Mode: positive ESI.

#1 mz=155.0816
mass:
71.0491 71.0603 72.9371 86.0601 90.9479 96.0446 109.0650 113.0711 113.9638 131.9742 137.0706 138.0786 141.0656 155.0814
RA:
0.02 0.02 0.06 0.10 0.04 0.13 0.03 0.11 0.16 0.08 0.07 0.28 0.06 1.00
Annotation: Ion C7H11N2O2+, likely [M+H]+ of C7H10N2O2; structure open. Retention time: 1.2 min.
Assigned peaks: 155.0814 precursor; 141.0656 C6H9N2O2+ (CH2 lost); 138.0786 C7H10N2O+•; 137.0706 C7H9N2O+ (H2O lost); 113.0711 C5H9N2O+ (C2H2O lost); 96.0446 C5H6NO+ (C2H5NO lost); 86.0601 C4H8NO+ (C3H3NO lost); 71.0603 C3H7N2+ (C4H4O2 lost); 71.0491 C4H7O+ (C3H4N2O lost)

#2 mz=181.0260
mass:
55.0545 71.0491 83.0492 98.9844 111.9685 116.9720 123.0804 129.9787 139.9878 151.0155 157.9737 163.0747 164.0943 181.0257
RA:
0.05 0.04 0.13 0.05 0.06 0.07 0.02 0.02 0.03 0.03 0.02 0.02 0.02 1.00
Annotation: Reads as inorganic or metal-containing ion. A better scan would help confirm this. Retention time: 1.2 min.

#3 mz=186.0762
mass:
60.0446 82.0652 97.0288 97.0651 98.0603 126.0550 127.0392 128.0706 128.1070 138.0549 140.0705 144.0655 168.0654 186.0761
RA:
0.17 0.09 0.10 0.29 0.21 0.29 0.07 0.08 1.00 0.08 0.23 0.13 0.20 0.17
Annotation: The ion is C8H12NO4+. Retention time: 1.3 min.
Assigned peaks: 186.0761 precursor; 168.0654 C8H10NO3+ (H2O lost); 144.0655 C6H10NO3+ (C2H2O lost); 140.0705 C7H10NO2+ (CH2O2 lost); 138.0549 C7H8NO2+ (CH4O2 lost); 128.0706 C6H10NO2+ (C2H2O2 lost); 127.0392 C6H7O3+ (C2H5NO lost); 126.0550 C6H8NO2+ (C2H4O2 lost); 98.0603 C5H8NO+ (C3H4O3 lost); 97.0651 C6H9O+ (C2H3NO3 lost); 97.0288 C5H5O2+ (C3H7NO2 lost); 82.0652 C5H8N+; 60.0446 C2H6NO+

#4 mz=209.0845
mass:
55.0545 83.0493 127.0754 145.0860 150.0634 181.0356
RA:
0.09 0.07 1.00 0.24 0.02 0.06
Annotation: Tentative formulas, best first: C8H17O4S+ (75% of fragment height). The first would be C8H16O4S as [M+H]+. Under C8H17O4S+: main product ions: 145.0860 C7H13O3+, 127.0754 C7H11O2+, 83.0493 C5H7O+, 55.0545 C4H7+. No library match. Retention time: 1.3 min.

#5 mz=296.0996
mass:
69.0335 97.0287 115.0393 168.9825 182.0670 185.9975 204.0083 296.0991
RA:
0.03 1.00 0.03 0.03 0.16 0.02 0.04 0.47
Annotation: Small ions: 97.0287 C5H5O2+. Tentative formulas, best first: C10H18NO9+ (66% of fragment height). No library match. Retention time: 2.5 min.

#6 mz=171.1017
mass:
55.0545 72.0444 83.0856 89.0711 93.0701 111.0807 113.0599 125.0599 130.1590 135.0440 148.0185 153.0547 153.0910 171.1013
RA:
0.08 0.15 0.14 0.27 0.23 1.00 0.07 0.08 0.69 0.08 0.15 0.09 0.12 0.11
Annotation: Ion C9H15O3+, likely [M+H]+ of C9H14O3; structure open. Retention time: 2.9 min.
Assigned peaks: 171.1013 precursor; 153.0910 C9H13O2+ (H2O lost); 125.0599 C7H9O2+ (C2H6O lost); 113.0599 C6H9O2+ (C3H6O lost); 111.0807 C7H11O+ (C2H4O2 lost); 93.0701 C7H9+ (C2H6O3 lost); 83.0856 C6H11+ (C3H4O3 lost); 55.0545 C4H7+

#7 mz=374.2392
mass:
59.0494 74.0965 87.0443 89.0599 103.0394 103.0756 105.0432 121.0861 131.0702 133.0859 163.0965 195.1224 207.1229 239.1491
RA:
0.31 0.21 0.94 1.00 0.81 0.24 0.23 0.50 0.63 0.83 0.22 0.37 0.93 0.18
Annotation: The ion is C15H36NO9+. Likely class: Organooxygen compounds. A better scan would help confirm this. Retention time: 3.1 min.
Assigned peaks: 239.1491 C10H23O6+; 195.1224 C8H19O5+; 163.0965 C7H15O4+; 133.0859 C6H13O3+; 131.0702 C6H11O3+; 121.0861 C5H13O3+; 103.0756 C5H11O2+; 103.0394 C4H7O3+; 89.0599 C4H9O2+; 87.0443 C4H7O2+; 59.0494 C3H7O+

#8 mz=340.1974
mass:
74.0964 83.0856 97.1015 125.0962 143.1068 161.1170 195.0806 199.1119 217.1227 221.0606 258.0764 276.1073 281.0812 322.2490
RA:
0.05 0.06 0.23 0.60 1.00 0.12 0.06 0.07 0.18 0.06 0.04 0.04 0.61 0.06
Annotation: Ion C14H30NO8+, likely [M+NH4]+ of C14H26O8; structure open. A better scan would help confirm this. Retention time: 3.4 min.
Assigned peaks: 161.1170 C8H17O3+; 143.1068 C8H15O2+; 125.0962 C8H13O+; 97.1015 C7H13+; 83.0856 C6H11+

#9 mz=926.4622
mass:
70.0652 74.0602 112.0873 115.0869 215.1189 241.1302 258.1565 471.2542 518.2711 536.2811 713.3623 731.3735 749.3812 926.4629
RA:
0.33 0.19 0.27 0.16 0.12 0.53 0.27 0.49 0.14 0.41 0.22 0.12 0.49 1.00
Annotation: Small ions: 115.0869 C5H11N2O+, 74.0602 C3H8NO+, 70.0652 C4H8N+. Possible markers: 70.0652 (proline immonium). No formula scored well. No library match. Retention time: 4.1 min.

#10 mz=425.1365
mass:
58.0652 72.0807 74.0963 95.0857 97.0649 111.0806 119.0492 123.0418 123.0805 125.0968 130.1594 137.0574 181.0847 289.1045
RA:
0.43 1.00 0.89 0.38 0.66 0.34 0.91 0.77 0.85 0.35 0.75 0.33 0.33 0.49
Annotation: Ion formula probably C22H26KO6+. This ion alone may not settle the call. Retention time: 6.0 min.

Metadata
Study organism: Cyanobacteria
Mass spectrometer: Q Exactive
Study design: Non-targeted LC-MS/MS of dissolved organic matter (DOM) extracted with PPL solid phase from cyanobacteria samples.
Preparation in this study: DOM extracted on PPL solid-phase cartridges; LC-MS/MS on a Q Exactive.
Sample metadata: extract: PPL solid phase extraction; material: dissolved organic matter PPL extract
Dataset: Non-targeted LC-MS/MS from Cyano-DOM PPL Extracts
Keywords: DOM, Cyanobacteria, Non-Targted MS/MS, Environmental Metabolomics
